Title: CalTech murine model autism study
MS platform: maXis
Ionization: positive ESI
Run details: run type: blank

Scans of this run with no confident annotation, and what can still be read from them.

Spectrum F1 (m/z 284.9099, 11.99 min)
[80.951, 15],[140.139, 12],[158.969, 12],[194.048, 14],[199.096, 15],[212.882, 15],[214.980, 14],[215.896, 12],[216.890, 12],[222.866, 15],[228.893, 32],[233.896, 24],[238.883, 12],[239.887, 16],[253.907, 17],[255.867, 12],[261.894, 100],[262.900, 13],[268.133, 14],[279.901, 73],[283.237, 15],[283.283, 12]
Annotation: Likely inorganic or metal-containing ion. A better scan would help confirm this.

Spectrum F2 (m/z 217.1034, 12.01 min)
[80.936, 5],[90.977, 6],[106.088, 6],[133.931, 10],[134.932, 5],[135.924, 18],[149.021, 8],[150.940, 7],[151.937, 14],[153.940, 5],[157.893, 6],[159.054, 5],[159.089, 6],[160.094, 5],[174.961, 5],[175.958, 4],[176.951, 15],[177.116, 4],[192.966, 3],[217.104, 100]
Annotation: Likely inorganic or metal-containing ion. A better scan would help confirm this.

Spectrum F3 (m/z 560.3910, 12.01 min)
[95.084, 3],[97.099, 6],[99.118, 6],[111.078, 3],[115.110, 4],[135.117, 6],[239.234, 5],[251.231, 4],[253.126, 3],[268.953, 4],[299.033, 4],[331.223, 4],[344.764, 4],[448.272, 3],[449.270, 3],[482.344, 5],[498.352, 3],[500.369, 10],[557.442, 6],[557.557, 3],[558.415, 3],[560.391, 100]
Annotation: Neutral losses: C2H4O2 to 500.369, C6H6 to 482.344.

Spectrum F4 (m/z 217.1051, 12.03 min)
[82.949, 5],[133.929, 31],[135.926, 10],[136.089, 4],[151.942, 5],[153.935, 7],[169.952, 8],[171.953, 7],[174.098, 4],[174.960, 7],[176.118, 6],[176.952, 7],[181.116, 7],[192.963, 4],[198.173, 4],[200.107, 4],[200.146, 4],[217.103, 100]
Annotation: Likely inorganic or metal-containing ion. A better scan would help confirm this.

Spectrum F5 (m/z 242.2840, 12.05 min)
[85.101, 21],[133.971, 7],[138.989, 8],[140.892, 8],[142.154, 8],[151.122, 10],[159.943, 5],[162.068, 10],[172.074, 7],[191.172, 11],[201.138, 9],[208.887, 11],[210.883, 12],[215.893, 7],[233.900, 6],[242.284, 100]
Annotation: Ion formula C16H36N+; adduct and structure open.

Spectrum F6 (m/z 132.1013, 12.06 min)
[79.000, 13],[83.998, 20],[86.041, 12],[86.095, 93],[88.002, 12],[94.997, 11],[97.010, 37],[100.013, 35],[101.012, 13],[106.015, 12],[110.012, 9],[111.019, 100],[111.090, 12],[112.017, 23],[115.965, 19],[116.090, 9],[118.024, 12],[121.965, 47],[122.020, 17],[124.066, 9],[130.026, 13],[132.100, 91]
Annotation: Neutral losses: CH2O2 to 86.095.

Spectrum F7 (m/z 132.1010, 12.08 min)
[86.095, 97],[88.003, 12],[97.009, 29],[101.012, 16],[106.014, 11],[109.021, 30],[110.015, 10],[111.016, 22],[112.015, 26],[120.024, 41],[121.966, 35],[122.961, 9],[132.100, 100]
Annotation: Neutral losses: CH2O2 to 86.095.

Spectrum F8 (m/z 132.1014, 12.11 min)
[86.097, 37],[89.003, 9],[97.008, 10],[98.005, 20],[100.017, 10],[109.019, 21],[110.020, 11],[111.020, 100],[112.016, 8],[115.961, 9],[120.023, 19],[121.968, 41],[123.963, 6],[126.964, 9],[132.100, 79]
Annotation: Ion formula C6H14NO2+; adduct and structure open. Much of the strong signal is not assigned to this ion.

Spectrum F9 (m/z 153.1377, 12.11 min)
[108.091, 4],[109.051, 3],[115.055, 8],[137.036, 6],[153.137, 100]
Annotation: Tentative composition C9H17N2+. A better scan would help confirm this.

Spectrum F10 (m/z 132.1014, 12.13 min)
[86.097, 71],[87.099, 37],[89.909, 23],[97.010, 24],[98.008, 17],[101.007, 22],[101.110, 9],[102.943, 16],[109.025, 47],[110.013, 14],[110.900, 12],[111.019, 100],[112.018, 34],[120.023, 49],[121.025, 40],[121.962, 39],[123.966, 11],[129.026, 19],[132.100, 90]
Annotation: Neutral losses: CH2O2 to 86.097.

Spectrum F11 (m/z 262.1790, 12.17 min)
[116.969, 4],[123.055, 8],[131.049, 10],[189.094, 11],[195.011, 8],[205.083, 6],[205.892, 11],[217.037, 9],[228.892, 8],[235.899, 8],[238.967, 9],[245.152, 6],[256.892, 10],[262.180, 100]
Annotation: Ion formula C16H24NO2+; adduct and structure open. A better scan would help confirm this.

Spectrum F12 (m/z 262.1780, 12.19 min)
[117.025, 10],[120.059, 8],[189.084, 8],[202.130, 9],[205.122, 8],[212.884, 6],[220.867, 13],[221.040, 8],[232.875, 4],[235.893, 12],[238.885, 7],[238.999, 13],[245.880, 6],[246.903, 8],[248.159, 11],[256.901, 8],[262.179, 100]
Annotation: Tentative composition C16H24NO2+. A better scan would help confirm this.

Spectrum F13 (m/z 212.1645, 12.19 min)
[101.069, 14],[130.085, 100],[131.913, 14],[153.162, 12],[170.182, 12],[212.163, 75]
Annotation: Ion C12H22NO2+, likely [M+H]+ of C12H21NO2; structure open.
Annotated peaks: 130.085 C6H12NO2+ | 212.163 C12H22NO2+ precursor

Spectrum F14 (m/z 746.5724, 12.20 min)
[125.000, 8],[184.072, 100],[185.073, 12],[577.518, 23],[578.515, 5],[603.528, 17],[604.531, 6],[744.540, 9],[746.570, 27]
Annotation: Ion C41H81NO8P+, likely [M+H]+ of C41H80NO8P; structure open. Class: Glycerophospholipids.
Annotated peaks: 125.000 C2H6O4P+ | 184.072 C5H15NO4P+ | 577.518 C37H69O4+ | 578.515 C36H68NO4+ | 746.570 C41H81NO8P+ precursor

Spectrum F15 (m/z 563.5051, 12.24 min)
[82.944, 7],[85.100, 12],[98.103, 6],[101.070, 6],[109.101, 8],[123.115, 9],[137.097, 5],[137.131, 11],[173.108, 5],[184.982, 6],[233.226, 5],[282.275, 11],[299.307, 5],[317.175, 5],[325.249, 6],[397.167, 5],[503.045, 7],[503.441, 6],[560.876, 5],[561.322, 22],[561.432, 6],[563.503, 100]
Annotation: Unassigned.

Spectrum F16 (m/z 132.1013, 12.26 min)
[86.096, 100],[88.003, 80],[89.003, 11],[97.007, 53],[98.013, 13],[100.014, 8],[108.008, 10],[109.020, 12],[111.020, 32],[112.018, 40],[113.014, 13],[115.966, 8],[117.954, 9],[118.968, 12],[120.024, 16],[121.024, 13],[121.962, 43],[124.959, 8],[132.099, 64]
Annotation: Neutral losses: CH2O2 to 86.096.

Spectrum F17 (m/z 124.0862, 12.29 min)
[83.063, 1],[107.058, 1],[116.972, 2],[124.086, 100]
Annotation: Tentative composition C6H10N3+. A better scan would help confirm this.

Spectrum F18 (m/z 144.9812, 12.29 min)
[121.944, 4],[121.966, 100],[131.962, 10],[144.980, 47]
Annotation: Likely inorganic or metal-containing ion.

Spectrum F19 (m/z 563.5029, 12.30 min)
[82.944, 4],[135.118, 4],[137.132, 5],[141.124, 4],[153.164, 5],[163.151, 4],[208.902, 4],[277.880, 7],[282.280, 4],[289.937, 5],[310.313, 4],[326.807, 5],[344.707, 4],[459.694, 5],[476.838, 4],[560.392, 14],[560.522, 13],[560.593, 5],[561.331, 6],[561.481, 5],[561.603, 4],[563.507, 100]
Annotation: No confident match or formula.

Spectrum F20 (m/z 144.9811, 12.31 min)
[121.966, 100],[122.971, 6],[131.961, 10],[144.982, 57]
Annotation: Likely inorganic or metal-containing ion.

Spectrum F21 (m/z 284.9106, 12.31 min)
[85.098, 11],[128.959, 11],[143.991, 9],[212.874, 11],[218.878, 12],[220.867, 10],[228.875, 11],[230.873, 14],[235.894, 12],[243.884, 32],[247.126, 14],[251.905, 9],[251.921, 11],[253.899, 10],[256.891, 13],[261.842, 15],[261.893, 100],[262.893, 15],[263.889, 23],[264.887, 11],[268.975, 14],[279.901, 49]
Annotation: Likely inorganic or metal-containing ion. A better scan would help confirm this.

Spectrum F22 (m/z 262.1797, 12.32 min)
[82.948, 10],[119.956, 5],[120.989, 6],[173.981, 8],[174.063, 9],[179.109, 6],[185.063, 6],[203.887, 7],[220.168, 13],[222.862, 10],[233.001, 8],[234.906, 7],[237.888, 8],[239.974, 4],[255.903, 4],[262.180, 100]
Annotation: Tentative composition C16H24NO2+.
